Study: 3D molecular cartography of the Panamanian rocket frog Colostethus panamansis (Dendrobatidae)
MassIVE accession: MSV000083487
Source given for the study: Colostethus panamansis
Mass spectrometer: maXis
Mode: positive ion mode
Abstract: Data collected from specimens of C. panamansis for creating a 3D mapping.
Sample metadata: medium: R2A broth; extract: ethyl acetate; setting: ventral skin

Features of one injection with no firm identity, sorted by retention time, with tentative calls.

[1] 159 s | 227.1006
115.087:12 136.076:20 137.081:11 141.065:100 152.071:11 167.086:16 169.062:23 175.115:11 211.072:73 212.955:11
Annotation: Fragments with one fitting formula: 115.087 C5H11N2O+. Tentative formulas, best first: C10H15N2O4+ 0.46.

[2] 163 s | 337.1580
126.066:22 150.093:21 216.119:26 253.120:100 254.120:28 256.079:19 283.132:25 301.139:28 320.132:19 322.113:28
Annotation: Losses from the precursor: NH3 to 320.132, 2 H2O to 301.139. Tentative formulas, best first: C17H25N2O3S+ 0.56. The first would be C17H24N2O3S as [M+H]+. Assuming C17H25N2O3S+: main product ions: 320.132 C17H22NO3S+, 301.139 C17H21N2OS+, 256.079 C15H14NOS+, 253.120 C17H17O2+, 150.093 C9H12NO+.

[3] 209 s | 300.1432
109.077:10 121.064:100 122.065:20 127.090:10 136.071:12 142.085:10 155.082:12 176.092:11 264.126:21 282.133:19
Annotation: Losses from the precursor: H2O to 282.133. Tentative formulas, best first: C14H22NO6+ 0.78. The first would be C14H21NO6 as [M+H]+. Assuming C14H22NO6+: peaks explained: 282.133 C14H20NO5+, 264.126 C14H18NO4+, 176.092 C7H14NO4+, 142.085 C7H12NO2+, 121.064 C8H9O+.

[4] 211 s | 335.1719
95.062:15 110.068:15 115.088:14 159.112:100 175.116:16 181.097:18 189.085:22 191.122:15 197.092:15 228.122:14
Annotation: Fragments with one fitting formula: 115.088 C5H11N2O+, 95.062 C5H7N2+.

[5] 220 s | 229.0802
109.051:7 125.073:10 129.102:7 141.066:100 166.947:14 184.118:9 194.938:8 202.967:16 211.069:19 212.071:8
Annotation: Losses from the precursor: H2O to 211.069. Tentative formulas, best first: C9H13N2O5+ 0.63. The first would be C9H12N2O5 as [M+H]+. Assuming C9H13N2O5+: assigned ions: 211.069 C9H11N2O4+, 141.066 C6H9N2O2+, 129.102 C6H13N2O+, 125.073 C6H9N2O+, 109.051 C3H9O4+.

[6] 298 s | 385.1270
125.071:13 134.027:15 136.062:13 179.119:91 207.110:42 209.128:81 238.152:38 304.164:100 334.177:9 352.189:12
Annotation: [M+H]+ of C14H20N6O5S, probably S-adenosylhomocysteine, Nc1ncnc2c1ncn2C1OC(CSCCC(N)C(=O)O)C(O)C1O. Confidence 0.71.
Fragment ions: 125.071: C6H9N2O+ | 134.027: C4H8NO2S+ | 179.119: C10H15N2O+ | 209.128: C11H17N2O2+
Ranked candidates for C14H20N6O5S [M+H]+: 0.71 S-adenosylhomocysteine, Nc1ncnc2c1ncn2C1OC(CSCCC(N)C(=O)O)C(O)C1O | 0.29 not listed

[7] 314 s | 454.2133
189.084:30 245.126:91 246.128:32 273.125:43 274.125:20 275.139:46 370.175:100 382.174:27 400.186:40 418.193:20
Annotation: Losses from the precursor: 2 H2O to 418.193.

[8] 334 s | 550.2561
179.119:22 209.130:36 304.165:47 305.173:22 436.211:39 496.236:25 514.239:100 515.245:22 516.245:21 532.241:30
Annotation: Losses from the precursor: H2O to 532.241, 2 H2O to 514.239.

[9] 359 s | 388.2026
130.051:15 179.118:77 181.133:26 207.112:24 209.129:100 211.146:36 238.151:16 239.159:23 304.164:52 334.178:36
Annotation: Unknown.

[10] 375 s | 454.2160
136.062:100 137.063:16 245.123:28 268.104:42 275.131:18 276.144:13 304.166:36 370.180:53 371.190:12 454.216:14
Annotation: Tentative formulas, best first: C25H32N3O3S+ 0.13.

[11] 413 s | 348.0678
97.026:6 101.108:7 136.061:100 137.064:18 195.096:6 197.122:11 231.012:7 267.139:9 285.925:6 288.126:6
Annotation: Ion formula probably C10H15N5O7P+. Likely class: Purine nucleotides. Confidence 0.66.
Ranked candidates for C10H14N5O7P [M+H]+: 0.43 adenosine 5'-monophosphate, Nc1ncnc2c1ncn2C1OC(COP(=O)(O)O)C(O)C1O | 0.57 not listed

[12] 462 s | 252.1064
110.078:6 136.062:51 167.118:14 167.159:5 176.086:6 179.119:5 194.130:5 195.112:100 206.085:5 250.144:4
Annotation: Tentative formulas, best first: C9H18NO7+ 0.09.

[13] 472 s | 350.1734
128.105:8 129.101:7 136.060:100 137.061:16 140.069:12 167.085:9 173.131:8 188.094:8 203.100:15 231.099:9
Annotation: Tentative formulas, best first: C14H28N3O5S+ 0.08.

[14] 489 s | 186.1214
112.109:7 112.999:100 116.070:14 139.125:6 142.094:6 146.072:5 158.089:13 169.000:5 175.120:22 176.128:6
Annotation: Losses from the precursor: C2H4 to 158.089. Fragments with one fitting formula: 139.125 C8H15N2+, 116.070 C5H10NO2+.

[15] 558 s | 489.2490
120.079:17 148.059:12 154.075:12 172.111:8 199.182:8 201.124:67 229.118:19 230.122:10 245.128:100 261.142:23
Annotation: Composition C28H33N4O4+; not identified further. This scan alone may not settle the call. Confidence 0.91.
Fragment ions: 172.111: C12H14N+ | 199.182: C11H23N2O+ | 201.124: C9H17N2O3+ | 229.118: C10H17N2O4+ | 245.128: C14H17N2O2+

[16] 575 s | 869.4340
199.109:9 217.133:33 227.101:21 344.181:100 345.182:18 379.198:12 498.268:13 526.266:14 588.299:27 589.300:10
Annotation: Ion formula probably C42H61N8O12+. Confidence 0.69.
Fragment ions: 199.109: C9H15N2O3+ | 217.133: C13H17N2O+

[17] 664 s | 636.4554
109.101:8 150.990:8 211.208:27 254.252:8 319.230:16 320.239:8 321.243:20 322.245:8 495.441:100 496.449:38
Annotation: Likely formula C33H66NO8P ([M+H]+, ion C33H67NO8P+). Likely class: Glycerophospholipids. Confidence 0.84.
Fragment ions: 109.101: C8H13+ | 211.208: C14H27O+ | 321.243: C20H33O3+ | 495.441: C31H59O4+

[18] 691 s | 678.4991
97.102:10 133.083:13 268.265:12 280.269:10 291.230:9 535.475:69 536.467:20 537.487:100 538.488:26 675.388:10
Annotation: Ion formula probably C36H73NO8P+. This scan alone may not settle the call. Confidence 0.68.
Fragment ions: 97.102: C7H13+ | 268.265: C17H34NO+ | 291.230: C19H31O2+ | 535.475: C34H63O4+ | 536.467: C33H62NO4+ | 537.487: C34H65O4+

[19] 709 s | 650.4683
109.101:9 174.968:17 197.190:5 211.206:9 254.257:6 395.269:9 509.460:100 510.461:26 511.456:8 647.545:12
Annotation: Probably PE 29:0, C34H68NO8P, as [M+H]+. This scan alone may not settle the call. Confidence 0.70.
Fragment ions: 109.101: C8H13+ | 197.190: C13H25O+ | 211.206: C14H27O+ | 509.460: C32H61O4+

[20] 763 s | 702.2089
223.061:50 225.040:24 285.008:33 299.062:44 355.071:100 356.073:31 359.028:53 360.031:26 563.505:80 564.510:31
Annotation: Reads as siloxane background ion. This scan alone may not settle the call. Confidence 0.93.

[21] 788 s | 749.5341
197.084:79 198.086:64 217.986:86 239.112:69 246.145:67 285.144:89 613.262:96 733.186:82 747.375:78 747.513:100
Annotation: Ion formula probably C38H78NaO12+. This ion alone may not settle the call.

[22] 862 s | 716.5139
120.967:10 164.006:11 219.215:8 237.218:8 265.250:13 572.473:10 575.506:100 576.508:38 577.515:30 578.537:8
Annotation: Composition C39H75NO8P+; not identified further. Likely class: Glycerophospholipids. This scan alone may not settle the call. Confidence 0.92.
Fragment ions: 120.967: C2H2O4P+ | 265.250: C18H33O+ | 575.506: C37H67O4+

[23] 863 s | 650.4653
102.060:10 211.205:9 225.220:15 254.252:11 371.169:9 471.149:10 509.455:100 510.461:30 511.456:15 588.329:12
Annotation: Tentative formulas, best first: C37H64NO8+ 0.14.

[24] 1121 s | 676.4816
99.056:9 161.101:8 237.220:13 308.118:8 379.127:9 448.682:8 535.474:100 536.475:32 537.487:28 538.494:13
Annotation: Fragments with one fitting formula: 99.056 C4H7N2O+.

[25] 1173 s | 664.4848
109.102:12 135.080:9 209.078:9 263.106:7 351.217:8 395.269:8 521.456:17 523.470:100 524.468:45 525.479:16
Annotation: Ion formula probably C35H71NO8P+. Confidence 0.58.
Fragment ions: 109.102: C8H13+ | 135.080: C9H11O+ | 351.217: C20H31O5+ | 521.456: C33H61O4+ | 523.470: C33H63O4+ | 524.468: C32H62NO4+

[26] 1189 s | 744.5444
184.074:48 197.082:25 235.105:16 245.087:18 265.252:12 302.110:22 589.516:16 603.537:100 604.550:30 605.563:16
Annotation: Unassigned.
